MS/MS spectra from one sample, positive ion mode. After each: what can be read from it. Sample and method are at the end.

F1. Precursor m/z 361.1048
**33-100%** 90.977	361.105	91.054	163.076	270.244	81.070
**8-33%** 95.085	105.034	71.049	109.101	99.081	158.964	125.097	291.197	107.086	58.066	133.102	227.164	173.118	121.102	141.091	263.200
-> The ion is C20H18NaO5+. Class: Diarylheptanoids. Another ion of the same compound would help confirm this. Confidence 0.96. Retention time: 4.3 min.
Annotated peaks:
  m/z 71.049 C4H7O+
  m/z 81.070 C6H9+
  m/z 91.054 C7H7+
  m/z 95.085 C7H11+
  m/z 99.081 C6H11O+
  m/z 105.034 C7H5O+
  m/z 107.086 C8H11+
  m/z 109.101 C8H13+
  m/z 121.102 C9H13+
  m/z 125.097 C8H13O+
  m/z 133.102 C10H13+
  m/z 141.091 C8H13O2+
  m/z 163.076 C10H11O2+ (C10H7NaO3 lost)
  m/z 361.105 precursor

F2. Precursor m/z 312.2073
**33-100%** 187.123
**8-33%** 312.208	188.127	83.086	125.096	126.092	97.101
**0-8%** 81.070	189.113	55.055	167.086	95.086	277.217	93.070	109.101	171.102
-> Best ion formula, uncertain: C19H26N3O+. Confidence 0.63. Retention time: 4.4 min.
Annotated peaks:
  m/z 55.055 C4H7+
  m/z 81.070 C6H9+
  m/z 83.086 C6H11+
  m/z 93.070 C7H9+
  m/z 95.086 C7H11+
  m/z 97.101 C7H13+
  m/z 109.101 C8H13+
  m/z 125.096 C8H13O+ (C11H13N3 lost)
  m/z 126.092 C7H12NO+ (C12H14N2 lost)
  m/z 167.086 C13H11+ (C6H15N3O lost)
  m/z 187.123 C12H15N2+ (C7H11NO lost)
  m/z 312.208 precursor

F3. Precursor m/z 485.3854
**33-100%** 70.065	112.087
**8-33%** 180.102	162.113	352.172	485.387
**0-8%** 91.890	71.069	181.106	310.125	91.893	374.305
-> Small ions: 162.113 C7H16NO3+, 112.087 C5H10N3+, 70.065 C4H8N+. Tentative formulas, best first: C29H49N4O2+ (score 0.11, explains 47%). Retention time: 4.5 min.

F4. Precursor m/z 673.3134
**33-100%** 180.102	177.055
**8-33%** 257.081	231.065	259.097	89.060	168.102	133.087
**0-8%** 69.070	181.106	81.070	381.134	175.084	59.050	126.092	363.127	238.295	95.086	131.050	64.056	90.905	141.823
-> Small ions: 168.102 C9H14NO2+, 133.087 C6H13O3+, 126.092 C7H12NO+, 95.086 C7H11+, 89.060 C4H9O2+, 81.070 C6H9+, 69.070 C5H9+, 59.050 C3H7O+. Tentative formulas, best first: C38H45N2O9+ (score 0.09, explains 90%). Retention time: 4.5 min.

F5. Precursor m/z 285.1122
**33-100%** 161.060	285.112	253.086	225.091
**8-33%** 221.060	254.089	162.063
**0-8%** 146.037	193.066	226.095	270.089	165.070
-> [M+H-H2O]+ of C17H18O5; best candidate, uncertain: guaiacyl chalcone, COc1cc(C=CC(O)c2ccc(O)c(OC)c2)ccc1O. Confidence 0.53. Retention time: 4.7 min.
Annotated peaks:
  m/z 161.060 C10H9O2+ (C7H8O2 lost)
  m/z 165.070 C13H9+ (C4H8O4 lost)
  m/z 193.066 C14H9O+ (C3H8O3 lost)
  m/z 221.060 C15H9O2+ (C2H8O2 lost)
  m/z 225.091 C15H13O2+ (C2H4O2 lost)
  m/z 253.086 C16H13O3+ (CH4O lost)
  m/z 285.112 precursor
Candidates, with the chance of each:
  guaiacyl chalcone, COc1cc(C=CC(O)c2ccc(O)c(OC)c2)ccc1O as [M+H-H2O]+ (0.53)
  COc1cc(C=C=Cc2ccc(O)c(OC)c2)ccc1O as [M+H]+ (0.04)
  not listed (0.43)

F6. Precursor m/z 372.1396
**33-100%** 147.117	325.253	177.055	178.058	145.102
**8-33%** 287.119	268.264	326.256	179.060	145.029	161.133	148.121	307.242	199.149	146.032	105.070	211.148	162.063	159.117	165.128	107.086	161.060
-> Small ions: 165.128 C11H17O+, 161.133 C12H17+, 159.117 C12H15+, 147.117 C11H15+, 145.102 C11H13+, 107.086 C8H11+, 105.070 C8H9+. Retention time: 4.8 min.

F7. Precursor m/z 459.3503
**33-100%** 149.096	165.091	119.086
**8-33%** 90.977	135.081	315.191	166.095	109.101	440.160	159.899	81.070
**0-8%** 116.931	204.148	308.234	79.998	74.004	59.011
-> Small ions: 149.096 C10H13O+, 135.081 C9H11O+, 119.086 C9H11+, 109.101 C8H13+, 81.070 C6H9+. Tentative formulas, best first: C26H51O4S+ (score 0.12, explains 51%). Retention time: 5.6 min.

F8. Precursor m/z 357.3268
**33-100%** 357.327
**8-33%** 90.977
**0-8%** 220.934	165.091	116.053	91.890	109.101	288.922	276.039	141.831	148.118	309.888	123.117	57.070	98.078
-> Small ions: 123.117 C9H15+, 109.101 C8H13+, 57.070 C4H9+. Retention time: 6.1 min.

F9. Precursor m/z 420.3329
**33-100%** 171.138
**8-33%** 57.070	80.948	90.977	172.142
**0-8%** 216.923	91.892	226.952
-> Small ions: 171.138 C10H19O2+, 57.070 C4H9+. Tentative formulas, best first: C22H46NO6+ (score 0.35, explains 36%). Retention time: 6.7 min.

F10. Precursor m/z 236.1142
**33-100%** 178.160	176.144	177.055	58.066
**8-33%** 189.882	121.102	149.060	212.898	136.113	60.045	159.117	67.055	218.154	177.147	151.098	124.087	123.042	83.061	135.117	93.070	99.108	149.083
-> Small ions: 159.117 C12H15+, 151.098 C7H11N4+, 149.083 C7H9N4+, 124.087 C6H10N3+, 93.070 C7H9+, 83.061 C4H7N2+, 67.055 C5H7+, 60.045 C2H6NO+, 58.066 C3H8N+. Retention time: 8.2 min.

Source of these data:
Organism or sample type: Homo sapiens
Acquired on: Q Exactive
Study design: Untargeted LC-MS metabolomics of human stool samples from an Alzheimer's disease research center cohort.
Run details: material: stool
Dataset: U19 Stanford ADRC Samples
